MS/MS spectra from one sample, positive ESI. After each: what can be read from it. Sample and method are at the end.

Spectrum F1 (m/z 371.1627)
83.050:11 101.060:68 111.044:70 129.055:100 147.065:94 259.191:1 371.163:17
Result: Reads as siloxane background ion. This scan alone may not settle the call. Estimated probability 0.93. Observed at 11.8 min.

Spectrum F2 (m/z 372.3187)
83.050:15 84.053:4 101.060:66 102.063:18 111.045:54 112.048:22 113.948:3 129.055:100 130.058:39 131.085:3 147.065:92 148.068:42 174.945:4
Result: [M+H]+ of C22H42O4; best candidate, uncertain: Di(2-ethylhexyl) adipate, CCCCC(CC)COC(=O)CCCCC(=O)OCC(CC)CCCC. Class: Fatty Acyls. The selected precursor is its M+1 isotope peak. Estimated probability 0.66. Observed at 11.8 min.

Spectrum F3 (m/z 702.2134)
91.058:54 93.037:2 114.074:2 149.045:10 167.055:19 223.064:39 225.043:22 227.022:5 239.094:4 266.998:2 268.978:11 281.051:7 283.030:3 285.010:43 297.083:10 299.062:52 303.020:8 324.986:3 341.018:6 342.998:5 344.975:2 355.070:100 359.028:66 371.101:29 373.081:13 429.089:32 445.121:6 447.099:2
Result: Reads as siloxane background ion. Estimated probability 0.95. Observed at 11.9 min.

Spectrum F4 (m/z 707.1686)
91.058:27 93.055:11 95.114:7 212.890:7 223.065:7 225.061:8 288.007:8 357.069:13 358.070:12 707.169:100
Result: Low-mass fragments fit 93.055 C3H9O3+. Ranked ion formulas (unconfirmed): C30H35N4O12S2+ (82% of fragment height). Observed at 11.9 min.

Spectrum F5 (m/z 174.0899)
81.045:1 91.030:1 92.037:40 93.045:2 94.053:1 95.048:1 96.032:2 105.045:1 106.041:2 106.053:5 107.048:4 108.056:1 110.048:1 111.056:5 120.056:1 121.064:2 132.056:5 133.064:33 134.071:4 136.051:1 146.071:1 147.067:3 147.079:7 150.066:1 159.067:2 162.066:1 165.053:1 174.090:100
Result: Neutral losses: HCN to 147.079. Low-mass fragments fit 147.067 C7H7N4+, 134.071 C7H8N3+, 132.056 C7H6N3+. Observed at 11.9 min.

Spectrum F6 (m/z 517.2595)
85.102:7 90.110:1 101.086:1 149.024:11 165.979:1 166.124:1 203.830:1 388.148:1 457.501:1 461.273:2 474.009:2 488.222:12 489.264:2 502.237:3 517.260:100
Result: C33H33N4O2+; most likely C33H32N4O2 as [M+H]+. No structure assigned. Class: Tetrapyrroles and derivatives. This scan alone may not settle the call. Estimated probability 0.73. Observed at 11.9 min.
Peaks: 517.260: precursor; 502.237: C32H30N4O2+•; 488.222: C31H28N4O2+•; 85.102: C6H13+
Possible structures for C33H32N4O2 [M+H]+ (probability): C=CC1=C(C)c2cc3[nH]c4c5c6[nH]c(cc7nc(cc1n2)C(C)=C7CC)c(C)c6C(=O)C5=C(O)CCC4C3C, p=0.28; other, p=0.72

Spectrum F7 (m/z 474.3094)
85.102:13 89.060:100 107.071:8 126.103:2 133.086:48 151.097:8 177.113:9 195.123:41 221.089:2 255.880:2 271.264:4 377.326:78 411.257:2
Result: [M+NH4]+ of C21H44O8S; a weak lead is CCCCCCCCCCCCCOCCOCCOCCOCCOS(=O)(=O)O or something close to it. Class: Organic sulfuric acids and derivatives. Estimated probability 0.63. Observed at 11.9 min.
Peaks: 377.326: C21H45O5+; 195.123: C8H19O5+; 177.113: C8H17O4+; 151.097: C6H15O4+; 107.071: C4H11O3+; 89.060: C4H9O2+; 85.102: C6H13+
Possible structures for C21H44O8S [M+NH4]+ (probability): CCCCCCCCCCCCCOCCOCCOCCOCCOS(=O)(=O)O, p=0.63; other, p=0.37

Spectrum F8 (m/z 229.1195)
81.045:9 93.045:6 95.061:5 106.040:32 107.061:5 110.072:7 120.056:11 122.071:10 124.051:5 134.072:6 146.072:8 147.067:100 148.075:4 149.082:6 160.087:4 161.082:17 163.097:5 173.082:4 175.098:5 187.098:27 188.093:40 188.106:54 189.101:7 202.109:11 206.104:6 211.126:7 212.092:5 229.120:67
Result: Best ion formula, uncertain: C11H13N6+. Estimated probability 0.57. Observed at 12.0 min.
Peaks: 229.120: precursor; 202.109: C10H12N5+; 188.106: C10H12N4+•; 188.093: C9H10N5+; 187.098: C10H11N4+; 175.098: C9H11N4+; 173.082: C9H9N4+; 163.097: C8H11N4+; 161.082: C8H9N4+; 160.087: C9H10N3+; 149.082: C7H9N4+; 147.067: C7H7N4+; 146.072: C8H8N3+; 134.072: C7H8N3+; 122.071: C6H8N3+; 120.056: C6H6N3+; 110.072: C5H8N3+; 107.061: C6H7N2+; 106.040: C5H4N3+; 95.061: C5H7N2+; 93.045: C5H5N2+; 81.045: C4H5N2+

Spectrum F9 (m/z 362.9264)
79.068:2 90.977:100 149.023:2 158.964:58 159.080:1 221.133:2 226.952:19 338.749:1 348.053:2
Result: Probably not a sample metabolite as such: salt cluster ion, C5H5O10Na6+. Estimated probability 0.94. Observed at 12.3 min.

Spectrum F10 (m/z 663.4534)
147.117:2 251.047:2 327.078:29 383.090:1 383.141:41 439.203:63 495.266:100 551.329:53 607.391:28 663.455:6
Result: Neutral losses: C4H8 to 607.391. Ranked ion formulas (unconfirmed): C42H64O4P+ (97% of fragment height). Top candidate: [M+H]+ of C42H63O4P. Under C42H64O4P+: fragments: 607.391 C38H56O4P+, 551.329 C34H48O4P+, 495.266 C30H40O4P+, 439.203 C26H32O4P+, 383.141 C22H24O4P+, 327.078 C18H16O4P+. Observed at 12.4 min.

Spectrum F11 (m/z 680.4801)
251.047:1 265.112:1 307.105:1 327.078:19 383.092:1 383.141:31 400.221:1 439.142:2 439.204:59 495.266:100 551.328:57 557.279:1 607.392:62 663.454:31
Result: [M+NH4]+ of C42H63O4P, probably Tris(2,4-di-tert-butylphenyl)phosphate, CC(C)(C)c1ccc(OP(=O)(Oc2ccc(C(C)(C)C)cc2C(C)(C)C)Oc2ccc(C(C)(C)C)cc2C(C)(C)C)c(C(C)(C)C)c1. Class: Organic phosphoric acids and derivatives. Estimated probability 0.84. Observed at 12.4 min.
Peaks: 663.454: C42H64O4P+; 607.392: C38H56O4P+; 551.328: C34H48O4P+; 495.266: C30H40O4P+; 439.204: C26H32O4P+; 383.141: C22H24O4P+
Possible structures for C42H63O4P [M+NH4]+ (probability): Tris(2,4-di-tert-butylphenyl)phosphate, CC(C)(C)c1ccc(OP(=O)(Oc2ccc(C(C)(C)C)cc2C(C)(C)C)Oc2ccc(C(C)(C)C)cc2C(C)(C)C)c(C(C)(C)C)c1, p=0.84; other, p=0.16

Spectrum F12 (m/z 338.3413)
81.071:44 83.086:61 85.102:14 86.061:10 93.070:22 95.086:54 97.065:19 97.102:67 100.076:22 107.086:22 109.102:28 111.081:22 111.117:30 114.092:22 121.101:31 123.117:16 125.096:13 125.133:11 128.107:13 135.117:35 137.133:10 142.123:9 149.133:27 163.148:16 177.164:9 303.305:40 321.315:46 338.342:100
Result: C22H44NO+; most likely C22H43NO as [M+H]+. No structure assigned. Class: Fatty Acyls. Estimated probability 0.98. Observed at 12.4 min.
Peaks: 338.342: precursor; 321.315: C22H41O+; 303.305: C22H39+; 177.164: C13H21+; 163.148: C12H19+; 149.133: C11H17+; 142.123: C8H16NO+; 137.133: C10H17+; 135.117: C10H15+; 128.107: C7H14NO+; 125.133: C9H17+; 125.096: C8H13O+; 123.117: C9H15+; 121.101: C9H13+; 114.092: C6H12NO+; 111.117: C8H15+; 111.081: C7H11O+; 109.102: C8H13+; 107.086: C8H11+; 100.076: C5H10NO+; 97.102: C7H13+; 97.065: C6H9O+; 95.086: C7H11+; 93.070: C7H9+; 86.061: C4H8NO+; 85.102: C6H13+; 83.086: C6H11+; 81.071: C6H9+

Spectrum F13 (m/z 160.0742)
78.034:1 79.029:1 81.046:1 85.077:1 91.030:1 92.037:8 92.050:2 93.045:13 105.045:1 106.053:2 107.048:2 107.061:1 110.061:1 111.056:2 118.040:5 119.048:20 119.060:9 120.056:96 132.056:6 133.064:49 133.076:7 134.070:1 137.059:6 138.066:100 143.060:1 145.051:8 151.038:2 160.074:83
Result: Neutral losses: HCN to 133.064. Low-mass fragments fit 145.051 C7H5N4+, 132.056 C7H6N3+, 120.056 C6H6N3+, 119.060 C7H7N2+, 118.040 C6H4N3+, 93.045 C5H5N2+. Observed at 12.4 min.

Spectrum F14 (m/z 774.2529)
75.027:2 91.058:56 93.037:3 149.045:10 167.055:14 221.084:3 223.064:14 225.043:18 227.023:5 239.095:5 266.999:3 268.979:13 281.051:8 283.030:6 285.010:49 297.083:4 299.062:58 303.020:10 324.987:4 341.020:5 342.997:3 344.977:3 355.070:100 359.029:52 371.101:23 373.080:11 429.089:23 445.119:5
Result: Reads as siloxane background ion. Estimated probability 0.95. Observed at 12.5 min.

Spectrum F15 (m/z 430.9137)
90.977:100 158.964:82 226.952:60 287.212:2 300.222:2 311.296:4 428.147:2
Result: Probably not a sample metabolite as such: salt cluster ion, C6H6O12Na7+. Estimated probability 0.84. Observed at 12.5 min.

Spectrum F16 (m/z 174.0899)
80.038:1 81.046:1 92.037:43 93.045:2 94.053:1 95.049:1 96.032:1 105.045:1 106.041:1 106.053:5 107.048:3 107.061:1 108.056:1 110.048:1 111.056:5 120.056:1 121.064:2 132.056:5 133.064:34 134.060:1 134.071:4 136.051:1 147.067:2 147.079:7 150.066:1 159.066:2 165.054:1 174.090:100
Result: Neutral losses: HCN to 147.079. Low-mass fragments fit 147.067 C7H7N4+, 134.071 C7H8N3+, 132.056 C7H6N3+. Observed at 12.6 min.

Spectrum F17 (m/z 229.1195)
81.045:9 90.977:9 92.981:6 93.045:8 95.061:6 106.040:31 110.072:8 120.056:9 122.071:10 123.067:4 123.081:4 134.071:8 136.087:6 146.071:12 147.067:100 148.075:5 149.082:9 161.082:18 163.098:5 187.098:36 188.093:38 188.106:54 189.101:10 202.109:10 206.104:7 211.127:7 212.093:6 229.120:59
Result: Best ion formula, uncertain: C11H13N6+. Estimated probability 0.57. Observed at 12.6 min.
Peaks: 229.120: precursor; 212.093: C11H10N5+; 202.109: C10H12N5+; 188.106: C10H12N4+•; 188.093: C9H10N5+; 187.098: C10H11N4+; 163.098: C8H11N4+; 161.082: C8H9N4+; 149.082: C7H9N4+; 147.067: C7H7N4+; 146.071: C8H8N3+; 136.087: C7H10N3+; 134.071: C7H8N3+; 123.067: C5H7N4+; 122.071: C6H8N3+; 120.056: C6H6N3+; 110.072: C5H8N3+; 106.040: C5H4N3+; 95.061: C5H7N2+; 93.045: C5H5N2+; 81.045: C4H5N2+

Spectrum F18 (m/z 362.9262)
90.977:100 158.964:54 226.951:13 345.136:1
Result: Probably not a sample metabolite as such: salt cluster ion, C5H5O10Na6+. Estimated probability 0.94. Observed at 12.7 min.

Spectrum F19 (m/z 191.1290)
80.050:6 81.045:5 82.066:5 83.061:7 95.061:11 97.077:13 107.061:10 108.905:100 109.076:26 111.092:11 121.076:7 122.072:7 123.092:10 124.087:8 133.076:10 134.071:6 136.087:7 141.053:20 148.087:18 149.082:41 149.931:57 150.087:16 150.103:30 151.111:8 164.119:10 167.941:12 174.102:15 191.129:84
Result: Best ion formula, uncertain: C10H15N4+. Observed at 12.9 min.

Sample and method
Source given for the study: environmental samples
MS platform: Q Exactive
Preparation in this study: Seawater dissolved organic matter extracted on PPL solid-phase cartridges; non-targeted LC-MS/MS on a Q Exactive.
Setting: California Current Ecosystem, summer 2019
Extract: PPL solid-phase extraction
Material: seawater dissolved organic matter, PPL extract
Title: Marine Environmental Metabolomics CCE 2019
